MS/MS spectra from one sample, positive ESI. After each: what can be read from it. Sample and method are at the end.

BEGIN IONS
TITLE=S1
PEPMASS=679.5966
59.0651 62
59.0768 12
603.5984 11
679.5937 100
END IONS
Ion formula C41H79N2O5+; adduct and structure open. This ion alone may not settle the call. It comes off at 8.1 min.

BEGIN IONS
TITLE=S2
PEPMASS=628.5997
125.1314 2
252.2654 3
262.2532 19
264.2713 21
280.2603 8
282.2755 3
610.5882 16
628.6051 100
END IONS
Ion formula C42H78NO2+; adduct and structure open. A better scan would help confirm this. It comes off at 8.2 min.

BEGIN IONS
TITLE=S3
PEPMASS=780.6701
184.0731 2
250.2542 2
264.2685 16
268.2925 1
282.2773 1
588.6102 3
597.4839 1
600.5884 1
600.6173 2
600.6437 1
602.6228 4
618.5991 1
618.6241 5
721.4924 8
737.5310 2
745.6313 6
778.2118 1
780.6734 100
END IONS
Ion C47H90NO7+, likely [M+H-H2O]+ of C47H91NO8; structure open. A better scan would help confirm this. It comes off at 8.2 min.
Peak formulas, by exact mass: 184.0731 C9H12O4+•; 250.2542 C17H32N+; 264.2685 C18H34N+; 588.6102 C40H78NO+ loss of C7H12O6; 600.6437 C42H82N+ loss of C5H8O7; 602.6228 C41H80NO+ loss of C6H10O6; 618.5991 C44H76N+ loss of C3H14O7; 745.6313 C47H85O6+ loss of H2O + NH3; 780.6734 C47H90NO7+ (precursor)

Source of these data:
Source given for the study: Homo sapiens/Rattus norvegicus
Sample metadata: method: QTOF positive mode
Project: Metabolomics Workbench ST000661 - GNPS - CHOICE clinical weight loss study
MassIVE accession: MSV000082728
